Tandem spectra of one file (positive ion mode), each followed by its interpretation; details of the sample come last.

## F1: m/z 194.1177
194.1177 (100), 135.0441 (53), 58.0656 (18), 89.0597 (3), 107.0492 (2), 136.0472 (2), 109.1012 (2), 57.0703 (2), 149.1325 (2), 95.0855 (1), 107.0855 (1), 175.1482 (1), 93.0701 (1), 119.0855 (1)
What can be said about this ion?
Ion C11H16NO2+, likely [M]+ of C11H16NO2; structure open. (p = 0.86). It comes off at 3.4 min.
Structure candidates for C11H16NO2 [M]+, most likely first: (4-carboxyphenyl)methyl-trimethylazanium, C[N+](C)(C)Cc1ccc(C(=O)O)cc1: 0.57 | (3-carboxyphenyl)methyl-trimethylazanium, C[N+](C)(C)Cc1cccc(C(=O)O)c1: 0.06 | not listed: 0.37
Assigned peaks: 58.0656 C3H8N+ | 107.0492 C7H7O+ loss of C4H9NO | 135.0441 C8H7O2+ loss of C3H9N | 194.1177 precursor

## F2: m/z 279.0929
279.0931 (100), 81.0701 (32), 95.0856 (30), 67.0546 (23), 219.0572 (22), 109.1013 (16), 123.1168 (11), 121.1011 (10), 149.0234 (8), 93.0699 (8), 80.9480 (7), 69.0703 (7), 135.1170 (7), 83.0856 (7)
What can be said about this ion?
Composition C18H16OP+; not identified further. It comes off at 3.4 min.

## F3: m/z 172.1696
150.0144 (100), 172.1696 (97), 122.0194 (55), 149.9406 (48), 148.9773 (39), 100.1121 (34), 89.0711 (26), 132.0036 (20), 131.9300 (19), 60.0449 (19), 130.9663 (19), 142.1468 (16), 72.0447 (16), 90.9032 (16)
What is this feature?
Ion C10H22NO+, likely [M+H]+ of C10H21NO; structure open. Some main peaks are unassigned, so the spectrum may be mixed. It comes off at 3.4 min.

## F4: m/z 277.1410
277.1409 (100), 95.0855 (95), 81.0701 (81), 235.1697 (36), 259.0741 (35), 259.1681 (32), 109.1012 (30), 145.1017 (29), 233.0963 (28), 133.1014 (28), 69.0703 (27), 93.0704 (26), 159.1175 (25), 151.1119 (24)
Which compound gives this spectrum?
Ion C14H22NaO4+, likely [M+Na]+ of C14H22O4; structure open. This scan alone may not settle the call. (p = 0.84). It comes off at 3.4 min.
Assigned peaks: 69.0703 C5H9+ | 81.0701 C6H9+ | 93.0704 C7H9+ | 95.0855 C7H11+ | 109.1012 C8H13+ | 133.1014 C10H13+ | 145.1017 C11H13+ | 151.1119 C10H15O+ | 159.1175 C12H15+ | 277.1409 precursor

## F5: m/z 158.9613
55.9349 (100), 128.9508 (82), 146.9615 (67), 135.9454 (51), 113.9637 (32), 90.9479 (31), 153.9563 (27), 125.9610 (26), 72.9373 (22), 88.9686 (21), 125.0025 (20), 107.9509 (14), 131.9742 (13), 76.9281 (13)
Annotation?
Reads as inorganic or metal-containing ion. (p = 0.80). It comes off at 3.4 min.

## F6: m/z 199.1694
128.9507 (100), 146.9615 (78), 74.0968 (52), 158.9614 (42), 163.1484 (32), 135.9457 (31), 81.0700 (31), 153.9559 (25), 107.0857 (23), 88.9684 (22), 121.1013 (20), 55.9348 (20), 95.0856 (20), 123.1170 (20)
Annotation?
Composition C12H23O2+; not identified further. Some main peaks are unassigned, so the spectrum may be mixed. It comes off at 3.4 min.

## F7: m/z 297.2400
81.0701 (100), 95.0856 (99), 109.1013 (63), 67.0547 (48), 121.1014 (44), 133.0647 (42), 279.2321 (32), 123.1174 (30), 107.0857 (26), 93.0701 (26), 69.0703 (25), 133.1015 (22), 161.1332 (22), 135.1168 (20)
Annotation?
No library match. Candidate ion formulas, none certain: C16H34NaO3+, score 0.16. By mass alone: 95.0856 C7H11+, 93.0701 C7H9+, 81.0701 C6H9+, 69.0703 C5H9+, 67.0547 C5H7+. It comes off at 3.4 min.

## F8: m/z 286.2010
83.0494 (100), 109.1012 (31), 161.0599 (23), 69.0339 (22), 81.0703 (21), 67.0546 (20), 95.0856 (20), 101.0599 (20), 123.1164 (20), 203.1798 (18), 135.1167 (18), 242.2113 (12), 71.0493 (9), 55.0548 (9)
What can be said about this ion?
Ion C15H28NO4+, likely [M+NH4]+ of C15H24O4; structure open. (p = 0.84). It comes off at 3.4 min.
Assigned peaks: 55.0548 C4H7+ | 67.0546 C5H7+ | 69.0339 C4H5O+ | 71.0493 C4H7O+ | 81.0703 C6H9+ | 83.0494 C5H7O+ | 95.0856 C7H11+ | 101.0599 C5H9O2+ | 109.1012 C8H13+ | 123.1164 C9H15+ | 135.1167 C10H15+ | 242.2113 C14H28NO2+ loss of CO2

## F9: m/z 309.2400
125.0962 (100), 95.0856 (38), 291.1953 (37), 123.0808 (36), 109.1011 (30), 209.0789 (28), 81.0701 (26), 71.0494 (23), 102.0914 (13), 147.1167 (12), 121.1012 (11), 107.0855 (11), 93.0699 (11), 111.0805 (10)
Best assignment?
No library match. No confident formula. By mass alone: 109.1011 C8H13+, 107.0855 C8H11+, 102.0914 C5H12NO+, 95.0856 C7H11+, 93.0699 C7H9+, 81.0701 C6H9+, 71.0494 C4H7O+. It comes off at 3.4 min.

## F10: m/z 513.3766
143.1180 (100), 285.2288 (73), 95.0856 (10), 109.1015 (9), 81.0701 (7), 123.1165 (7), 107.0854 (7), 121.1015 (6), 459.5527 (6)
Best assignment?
Best ion formula, uncertain: C25H49N6O5+. This ion alone may not settle the call. (p = 0.68). It comes off at 3.4 min.
Assigned peaks: 81.0701 C6H9+ | 95.0856 C7H11+ | 107.0854 C8H11+ | 109.1015 C8H13+ | 121.1015 C9H13+ | 123.1165 C9H15+ | 143.1180 C7H15N2O+ | 285.2288 C14H29N4O2+

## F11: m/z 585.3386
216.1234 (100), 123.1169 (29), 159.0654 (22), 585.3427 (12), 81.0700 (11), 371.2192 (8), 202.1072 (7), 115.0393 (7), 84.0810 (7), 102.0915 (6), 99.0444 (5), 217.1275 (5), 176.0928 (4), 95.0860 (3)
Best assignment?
Best ion formula, uncertain: C29H49N2O10+. (p = 0.58). It comes off at 3.5 min.
Assigned peaks: 81.0700 C6H9+ | 84.0810 C5H10N+ | 99.0444 C5H7O2+ | 102.0915 C5H12NO+ | 115.0393 C5H7O3+ | 123.1169 C9H15+ | 159.0654 C7H11O4+ | 176.0928 C7H14NO4+ | 202.1072 C9H16NO4+ | 216.1234 C10H18NO4+ | 371.2192 C18H31N2O6+ | 585.3427 precursor

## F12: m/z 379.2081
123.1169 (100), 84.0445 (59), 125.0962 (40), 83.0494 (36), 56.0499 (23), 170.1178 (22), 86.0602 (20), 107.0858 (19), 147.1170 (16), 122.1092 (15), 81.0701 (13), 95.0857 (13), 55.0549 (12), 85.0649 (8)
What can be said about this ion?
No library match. Candidate ion formulas, none certain: C16H31N2O8+, score 0.19. By mass alone: 170.1178 C9H16NO2+, 147.1170 C11H15+, 125.0962 C8H13O+, 123.1169 C9H15+, 107.0858 C8H11+, 95.0857 C7H11+, 86.0602 C4H8NO+, 85.0649 C5H9O+, 84.0445 C4H6NO+, 83.0494 C5H7O+, 81.0701 C6H9+, 56.0499 C3H6N+, 55.0549 C4H7+. Often a marker: 84.0445 (glutamate or glutamine fragment); isomers are possible. It comes off at 3.5 min.

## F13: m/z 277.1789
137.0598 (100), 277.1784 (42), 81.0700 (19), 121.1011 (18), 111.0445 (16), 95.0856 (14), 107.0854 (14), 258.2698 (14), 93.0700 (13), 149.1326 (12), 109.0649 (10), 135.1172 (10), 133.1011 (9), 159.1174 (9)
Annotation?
Best ion formula, uncertain: C17H25O3+. This scan alone may not settle the call. (p = 0.82). It comes off at 3.5 min.
Assigned peaks: 81.0700 C6H9+ | 93.0700 C7H9+ | 95.0856 C7H11+ | 107.0854 C8H11+ | 109.0649 C7H9O+ | 111.0445 C6H7O2+ | 121.1011 C9H13+ | 133.1011 C10H13+ | 135.1172 C10H15+ | 137.0598 C8H9O2+ | 149.1326 C11H17+ | 159.1174 C12H15+ | 277.1784 precursor

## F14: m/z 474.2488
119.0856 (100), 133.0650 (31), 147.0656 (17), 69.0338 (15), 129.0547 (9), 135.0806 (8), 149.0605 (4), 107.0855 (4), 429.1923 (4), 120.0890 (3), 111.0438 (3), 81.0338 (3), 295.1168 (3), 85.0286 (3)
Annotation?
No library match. Candidate ion formulas, none certain: C26H36NO7+, score 0.82. If C26H36NO7+: fragments: 149.0605 C9H9O2+, 147.0656 C6H11O4+, 135.0806 C9H11O+, 133.0650 C9H9O+, 129.0547 C6H9O3+, 119.0856 C9H11+, 107.0855 C8H11+, 69.0338 C4H5O+. It comes off at 3.5 min.

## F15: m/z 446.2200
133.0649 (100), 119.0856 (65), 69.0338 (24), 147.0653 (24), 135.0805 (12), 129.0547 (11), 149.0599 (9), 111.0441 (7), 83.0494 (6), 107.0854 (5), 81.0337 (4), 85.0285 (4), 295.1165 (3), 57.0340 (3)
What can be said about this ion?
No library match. Candidate ion formulas, none certain: C21H36NO7S+, score 0.85. If C21H36NO7S+: fragments: 149.0599 C9H9O2+, 147.0653 C6H11O4+, 135.0805 C9H11O+, 133.0649 C9H9O+, 129.0547 C6H9O3+, 119.0856 C9H11+, 111.0441 C6H7O2+, 107.0854 C8H11+, 83.0494 C5H7O+, 69.0338 C4H5O+. It comes off at 3.5 min.

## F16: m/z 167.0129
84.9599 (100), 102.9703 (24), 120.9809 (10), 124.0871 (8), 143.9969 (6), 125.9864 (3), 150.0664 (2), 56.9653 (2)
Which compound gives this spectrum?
Reads as inorganic or metal-containing ion. (p = 0.80). It comes off at 3.5 min.

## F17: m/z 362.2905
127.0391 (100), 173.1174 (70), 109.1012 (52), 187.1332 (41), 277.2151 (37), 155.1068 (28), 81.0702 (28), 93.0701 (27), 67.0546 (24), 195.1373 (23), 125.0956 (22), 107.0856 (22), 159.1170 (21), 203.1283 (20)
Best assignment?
Likely the lipid FA 19:1;O3 (C19H36O5, [M+NH4]+). (p = 0.76). It comes off at 3.6 min.
Assigned peaks: 67.0546 C5H7+ | 81.0702 C6H9+ | 93.0701 C7H9+ | 107.0856 C8H11+ | 109.1012 C8H13+ | 125.0956 C8H13O+ | 127.0391 C6H7O3+ | 155.1068 C9H15O2+ | 159.1170 C12H15+ | 173.1174 C9H17O3+ | 187.1332 C10H19O3+ | 195.1373 C12H19O2+ | 203.1283 C10H19O4+ | 277.2151 C18H29O2+ loss of CH11NO3

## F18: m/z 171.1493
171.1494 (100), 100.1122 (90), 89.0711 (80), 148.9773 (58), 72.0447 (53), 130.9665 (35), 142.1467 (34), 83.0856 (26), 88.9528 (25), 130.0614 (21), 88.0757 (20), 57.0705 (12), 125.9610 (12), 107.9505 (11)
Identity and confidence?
Ion C9H19N2O+, likely [M+H]+ of C9H18N2O; structure open. (p = 0.89). It comes off at 3.6 min.
Structure candidates for C9H18N2O [M+H]+, most likely first: 3-Cyclohexyl-1,1-dimethylurea, CN(C)C(=O)NC1CCCCC1: 0.32 | 1-Cyclohexyl-3-ethylurea, CCNC(=O)NC1CCCCC1: 0.04 | not listed: 0.64
Assigned peaks: 57.0705 C4H9+ | 72.0447 C3H6NO+ loss of C6H13N | 83.0856 C6H11+ loss of C3H8N2O | 88.0757 C4H10NO+ loss of C5H9N | 89.0711 C3H9N2O+ loss of C6H10 | 100.1122 C6H14N+ loss of C3H5NO | 171.1494 precursor

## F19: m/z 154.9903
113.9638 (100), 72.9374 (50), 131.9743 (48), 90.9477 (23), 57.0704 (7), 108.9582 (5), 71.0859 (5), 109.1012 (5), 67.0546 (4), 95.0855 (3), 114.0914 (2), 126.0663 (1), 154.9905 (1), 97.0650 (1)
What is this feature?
Reads as inorganic or metal-containing ion. (p = 0.80). It comes off at 3.6 min.

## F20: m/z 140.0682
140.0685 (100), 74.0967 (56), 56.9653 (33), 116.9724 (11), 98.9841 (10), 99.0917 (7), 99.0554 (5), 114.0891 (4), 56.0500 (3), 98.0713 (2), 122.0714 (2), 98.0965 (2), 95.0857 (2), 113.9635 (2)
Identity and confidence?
Best ion formula, uncertain: C5H11NNaO2+. This spectrum alone may not be enough to confirm it. Some main peaks are unassigned, so the spectrum may be mixed. It comes off at 3.6 min.

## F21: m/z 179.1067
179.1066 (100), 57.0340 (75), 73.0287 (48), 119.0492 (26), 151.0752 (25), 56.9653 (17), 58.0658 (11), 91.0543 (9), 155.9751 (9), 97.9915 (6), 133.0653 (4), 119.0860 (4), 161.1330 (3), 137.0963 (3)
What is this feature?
Ion C11H15O2+, likely [M+H]+ of C11H14O2; structure open. (p = 0.84). It comes off at 3.6 min.
Assigned peaks: 57.0340 C3H5O+ | 73.0287 C3H5O2+ | 91.0543 C7H7+ loss of C4H8O2 | 119.0492 C8H7O+ loss of C3H8O | 119.0860 C9H11+ loss of C2H4O2 | 133.0653 C9H9O+ loss of C2H6O | 137.0963 C9H13O+ loss of C2H2O | 151.0752 C9H11O2+ loss of C2H4 | 179.1066 precursor

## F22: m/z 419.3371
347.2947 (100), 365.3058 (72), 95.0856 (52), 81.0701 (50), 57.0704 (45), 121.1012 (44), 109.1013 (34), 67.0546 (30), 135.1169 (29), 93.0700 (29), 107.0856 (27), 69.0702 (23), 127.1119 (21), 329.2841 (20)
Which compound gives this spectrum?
Best ion formula, uncertain: C23H47O6+. This ion alone may not settle the call. (p = 0.58). It comes off at 3.6 min.
Assigned peaks: 57.0704 C4H9+ | 67.0546 C5H7+ | 69.0702 C5H9+ | 81.0701 C6H9+ | 93.0700 C7H9+ | 95.0856 C7H11+ | 107.0856 C8H11+ | 109.1013 C8H13+ | 121.1012 C9H13+ | 127.1119 C8H15O+ | 135.1169 C10H15+ | 329.2841 C23H37O+ loss of H10O5 | 347.2947 C23H39O2+ loss of H8O4 | 365.3058 C23H41O3+ loss of 3 H2O

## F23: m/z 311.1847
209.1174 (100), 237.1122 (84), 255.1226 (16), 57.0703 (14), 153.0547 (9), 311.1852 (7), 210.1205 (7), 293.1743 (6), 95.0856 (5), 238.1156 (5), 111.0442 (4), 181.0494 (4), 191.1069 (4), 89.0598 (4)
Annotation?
Ion C17H27O5+, likely [M+H]+ of C17H26O5; structure open. (p = 0.88). It comes off at 3.6 min.
Assigned peaks: 57.0703 C4H9+ | 95.0856 C7H11+ | 111.0442 C6H7O2+ | 153.0547 C8H9O3+ | 181.0494 C9H9O4+ | 191.1069 C12H15O2+ | 209.1174 C12H17O3+ | 237.1122 C13H17O4+ loss of C4H10O | 255.1226 C13H19O5+ loss of C4H8 | 293.1743 C17H25O4+ loss of H2O | 311.1852 precursor

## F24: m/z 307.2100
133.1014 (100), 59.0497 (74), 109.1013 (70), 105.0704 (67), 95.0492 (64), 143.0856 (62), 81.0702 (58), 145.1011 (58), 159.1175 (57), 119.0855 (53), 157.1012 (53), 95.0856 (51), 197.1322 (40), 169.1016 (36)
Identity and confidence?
Ion C19H31OS+, likely [M+H]+ of C19H30OS; structure open. (p = 0.78). It comes off at 3.6 min.
Structure candidates for C19H30OS [M+H]+, most likely first: Epitiostanol, CC12CCC3C(CCC4CC5SC5CC43C)C1CCC2O: 0.47 | not listed: 0.53
Assigned peaks: 59.0497 C3H7O+ | 81.0702 C6H9+ | 95.0492 C6H7O+ | 95.0856 C7H11+ | 105.0704 C8H9+ | 109.1013 C8H13+ | 119.0855 C9H11+ | 133.1014 C10H13+ | 143.0856 C11H11+ | 145.1011 C11H13+ | 157.1012 C12H13+ | 159.1175 C12H15+

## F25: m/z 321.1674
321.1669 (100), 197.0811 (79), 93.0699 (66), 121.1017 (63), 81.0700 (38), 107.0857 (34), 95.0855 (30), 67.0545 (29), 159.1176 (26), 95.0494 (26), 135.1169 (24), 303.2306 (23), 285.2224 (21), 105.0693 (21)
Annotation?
Ion C16H26NaO5+, likely [M+Na]+ of C16H26O5; structure open. This scan alone may not settle the call. (p = 0.85). It comes off at 3.6 min.
Structure candidates for C16H26O5 [M+Na]+, most likely first: CC1CCC2C(C)C(O)OC3OC4(C)CCC1C32COO4: 0.08 | Artemether, COC1OC2OC3(C)CCC4C(C)CCC(C1C)C24OO3: 0.05 | not listed: 0.87
Assigned peaks: 67.0545 C5H7+ | 81.0700 C6H9+ | 93.0699 C7H9+ | 95.0494 C6H7O+ | 95.0855 C7H11+ | 105.0693 C8H9+ | 107.0857 C8H11+ | 121.1017 C9H13+ | 135.1169 C10H15+ | 159.1176 C12H15+ | 197.0811 C10H13O4+ | 321.1669 precursor

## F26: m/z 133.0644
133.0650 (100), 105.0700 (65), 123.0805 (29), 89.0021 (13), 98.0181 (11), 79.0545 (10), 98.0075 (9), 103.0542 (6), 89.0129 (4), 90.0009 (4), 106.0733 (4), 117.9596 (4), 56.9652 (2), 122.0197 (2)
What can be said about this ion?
Ion C9H9O+, likely [M+H-H2O]+ of C9H10O2; structure open. This scan alone may not settle the call. (p = 0.80). It comes off at 3.7 min.
Structure candidates for C9H10O2 [M+H-H2O]+, most likely first: 2,4-dimethylbenzoic acid, Cc1ccc(C(=O)O)c(C)c1: 0.06 | 3,4-Dimethylbenzoic acid, Cc1ccc(C(=O)O)cc1C: 0.06 | 3,5-dimethylbenzoic acid, Cc1cc(C)cc(C(=O)O)c1: 0.05 | not listed: 0.83
Assigned peaks: 79.0545 C6H7+ loss of C3H2O | 103.0542 C8H7+ loss of CH2O | 105.0700 C8H9+ loss of CO | 133.0650 precursor

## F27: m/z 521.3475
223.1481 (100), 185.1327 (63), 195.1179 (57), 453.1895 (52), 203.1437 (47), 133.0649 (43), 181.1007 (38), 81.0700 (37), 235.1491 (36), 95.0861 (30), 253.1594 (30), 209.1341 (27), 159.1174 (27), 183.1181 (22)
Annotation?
Best ion formula, uncertain: C30H49O7+. (p = 0.82). It comes off at 3.7 min.
Structure candidates for C30H48O7 [M+H]+, most likely first: Ecdysterone 20,22-monoacetonide, CC(C)(O)CCC1OC(C)(C)OC1(C)C1CCC2(O)C3=CC(=O)C4CC(O)C(O)CC4(C)C3CCC12C: 0.33 | not listed: 0.67
Assigned peaks: 81.0700 C6H9+ | 95.0861 C7H11+ | 133.0649 C9H9O+ | 159.1174 C12H15+ | 181.1007 C14H13+ | 185.1327 C14H17+ | 195.1179 C15H15+ | 203.1437 C14H19O+ | 223.1481 C17H19+ | 235.1491 C18H19+ | 253.1594 C18H21O+

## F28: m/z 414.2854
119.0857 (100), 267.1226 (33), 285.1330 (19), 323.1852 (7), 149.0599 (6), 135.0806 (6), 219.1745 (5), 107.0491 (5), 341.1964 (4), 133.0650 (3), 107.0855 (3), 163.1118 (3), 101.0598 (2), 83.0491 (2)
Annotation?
Tentatively CC(C)(C)c1cc(CCC(=O)OCC(CO)(CO)CO)cc(C(C)(C)C)c1O (C22H36O6, [M+NH4]+). (p = 0.64). It comes off at 3.7 min.
Structure candidates for C22H36O6 [M+NH4]+, most likely first: CC(C)(C)c1cc(CCC(=O)OCC(CO)(CO)CO)cc(C(C)(C)C)c1O: 0.64 | not listed: 0.36
Assigned peaks: 107.0491 C7H7O+ | 119.0857 C9H11+ | 135.0806 C9H11O+ | 149.0599 C9H9O2+ | 219.1745 C15H23O+ | 285.1330 C14H21O6+ | 341.1964 C18H29O6+ loss of C4H11N

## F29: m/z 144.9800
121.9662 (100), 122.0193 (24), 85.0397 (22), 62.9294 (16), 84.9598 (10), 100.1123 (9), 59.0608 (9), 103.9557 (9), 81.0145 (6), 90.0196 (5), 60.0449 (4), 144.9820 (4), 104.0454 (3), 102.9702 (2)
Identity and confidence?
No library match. No confident formula. It comes off at 3.8 min.

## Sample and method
Source given for the study: environmental samples
Acquired on: Q Exactive
Preparation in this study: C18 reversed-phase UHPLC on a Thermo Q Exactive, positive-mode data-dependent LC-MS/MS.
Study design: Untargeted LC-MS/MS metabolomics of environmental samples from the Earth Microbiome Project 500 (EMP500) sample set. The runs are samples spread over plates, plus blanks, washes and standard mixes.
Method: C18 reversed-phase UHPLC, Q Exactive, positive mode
Study: EMP 500 Metabolomics
